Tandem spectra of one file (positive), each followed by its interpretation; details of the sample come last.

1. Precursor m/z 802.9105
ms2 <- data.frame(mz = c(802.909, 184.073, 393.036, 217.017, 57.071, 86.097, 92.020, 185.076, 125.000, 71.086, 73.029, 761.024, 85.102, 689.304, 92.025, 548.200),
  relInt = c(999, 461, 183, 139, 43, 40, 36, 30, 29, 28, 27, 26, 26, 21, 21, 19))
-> Small ions: 86.097 C5H12N+, 85.102 C6H13+, 73.029 C3H5O2+, 71.086 C5H11+, 57.071 C4H9+. No confident formula. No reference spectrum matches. RT 19.6 min.

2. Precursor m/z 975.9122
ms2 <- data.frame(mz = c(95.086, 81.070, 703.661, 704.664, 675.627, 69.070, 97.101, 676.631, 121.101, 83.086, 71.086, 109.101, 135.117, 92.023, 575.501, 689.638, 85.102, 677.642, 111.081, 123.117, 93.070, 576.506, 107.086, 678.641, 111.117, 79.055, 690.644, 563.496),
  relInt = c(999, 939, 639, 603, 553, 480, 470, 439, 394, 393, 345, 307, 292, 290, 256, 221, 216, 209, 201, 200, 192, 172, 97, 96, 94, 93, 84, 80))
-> Best ion formula, uncertain: C62H120NO6+. RT 19.9 min.

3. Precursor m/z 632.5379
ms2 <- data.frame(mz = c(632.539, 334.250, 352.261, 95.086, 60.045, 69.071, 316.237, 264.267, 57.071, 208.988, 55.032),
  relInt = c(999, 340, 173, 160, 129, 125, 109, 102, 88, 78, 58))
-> Small ions: 95.086 C7H11+, 69.071 C5H9+. Ranked ion formulas (unconfirmed): C36H75NO5P+, score 0.08. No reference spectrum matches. RT 19.9 min.

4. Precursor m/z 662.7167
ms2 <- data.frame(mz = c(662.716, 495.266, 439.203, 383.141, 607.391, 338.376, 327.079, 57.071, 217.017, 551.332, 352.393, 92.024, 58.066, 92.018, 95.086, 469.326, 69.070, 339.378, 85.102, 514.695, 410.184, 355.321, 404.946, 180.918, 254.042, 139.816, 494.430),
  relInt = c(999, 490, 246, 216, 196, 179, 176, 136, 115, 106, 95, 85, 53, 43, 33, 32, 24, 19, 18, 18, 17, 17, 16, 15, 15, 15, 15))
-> Small ions: 95.086 C7H11+, 92.024 C4H2N3+. No confident formula. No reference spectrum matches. RT 20.1 min.

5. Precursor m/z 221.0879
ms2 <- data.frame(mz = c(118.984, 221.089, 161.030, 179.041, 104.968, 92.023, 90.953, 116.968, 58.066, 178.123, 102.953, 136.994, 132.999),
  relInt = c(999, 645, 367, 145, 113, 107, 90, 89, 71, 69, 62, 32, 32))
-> Losses from the precursor: C3H6 to 179.041. No confident formula. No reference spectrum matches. RT 21.3 min.

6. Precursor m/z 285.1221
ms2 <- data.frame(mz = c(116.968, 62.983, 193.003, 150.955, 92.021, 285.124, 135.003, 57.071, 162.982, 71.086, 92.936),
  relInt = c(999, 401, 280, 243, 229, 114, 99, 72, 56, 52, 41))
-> Small ions: 71.086 C5H11+, 57.071 C4H9+. No confident formula. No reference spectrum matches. RT 21.4 min.

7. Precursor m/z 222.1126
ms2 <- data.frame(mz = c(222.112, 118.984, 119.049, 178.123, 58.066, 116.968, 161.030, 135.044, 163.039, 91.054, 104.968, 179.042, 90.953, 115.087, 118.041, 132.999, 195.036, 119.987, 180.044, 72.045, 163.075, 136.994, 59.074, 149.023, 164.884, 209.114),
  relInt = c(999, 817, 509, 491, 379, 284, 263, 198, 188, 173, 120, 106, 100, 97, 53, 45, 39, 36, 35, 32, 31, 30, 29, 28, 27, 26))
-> Ion C12H16NO3+, likely [M+H]+ of C12H15NO3; structure open. Confidence 0.82. RT 21.4 min.
Assigned peaks: 58.066 C3H8N+ | 91.054 C7H7+ | 119.049 C8H7O+ | 135.044 C8H7O2+ (loss of C4H9NO) | 163.039 C9H7O3+ (loss of C3H9N) | 178.123 C11H16NO+ (loss of CO2) | 222.112 precursor

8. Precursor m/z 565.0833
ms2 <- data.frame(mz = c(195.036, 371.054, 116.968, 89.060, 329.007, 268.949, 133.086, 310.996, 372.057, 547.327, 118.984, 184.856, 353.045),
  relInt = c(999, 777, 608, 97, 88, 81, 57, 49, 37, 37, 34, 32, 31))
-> Small ions: 133.086 C6H13O3+, 89.060 C4H9O2+. No confident formula. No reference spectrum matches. RT 21.8 min.

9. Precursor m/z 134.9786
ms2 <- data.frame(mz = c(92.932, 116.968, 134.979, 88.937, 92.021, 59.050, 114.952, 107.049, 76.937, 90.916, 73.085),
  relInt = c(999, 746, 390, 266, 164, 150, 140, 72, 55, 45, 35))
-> Reads as inorganic or metal-containing ion. Confidence 0.80. RT 21.8 min.

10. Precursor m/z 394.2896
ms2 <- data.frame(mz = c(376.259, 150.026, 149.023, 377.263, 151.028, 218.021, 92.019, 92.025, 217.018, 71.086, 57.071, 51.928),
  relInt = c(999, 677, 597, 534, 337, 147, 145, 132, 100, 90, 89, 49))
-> Small ions: 149.023 C8H5O3+, 92.025 C4H2N3+, 71.086 C5H11+. Possible markers: 149.023 (phthalate). No confident formula. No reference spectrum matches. RT 22.1 min.

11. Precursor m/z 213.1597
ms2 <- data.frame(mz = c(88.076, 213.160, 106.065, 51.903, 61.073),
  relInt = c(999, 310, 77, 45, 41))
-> Ion C11H21N2O2+, likely [M+H]+ of C11H20N2O2; structure open. Confidence 0.90. RT 23.3 min.
Assigned peaks: 88.076 C4H10NO+ | 106.065 C7H8N+ | 213.160 precursor

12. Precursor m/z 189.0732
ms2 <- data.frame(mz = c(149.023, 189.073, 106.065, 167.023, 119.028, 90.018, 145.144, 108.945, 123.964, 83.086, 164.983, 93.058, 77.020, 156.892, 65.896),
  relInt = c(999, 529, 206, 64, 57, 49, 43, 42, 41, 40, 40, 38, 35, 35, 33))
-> No confident formula. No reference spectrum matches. RT 24.5 min.

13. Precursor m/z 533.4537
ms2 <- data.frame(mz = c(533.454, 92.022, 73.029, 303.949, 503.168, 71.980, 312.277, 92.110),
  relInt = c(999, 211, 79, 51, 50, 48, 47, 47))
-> Ion formula C32H62NaO4+; adduct and structure open. Another ion of the same compound would help confirm this. RT 24.8 min.

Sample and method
Sample origin: Homo sapiens
Instrument: Q-Exactive MS
Study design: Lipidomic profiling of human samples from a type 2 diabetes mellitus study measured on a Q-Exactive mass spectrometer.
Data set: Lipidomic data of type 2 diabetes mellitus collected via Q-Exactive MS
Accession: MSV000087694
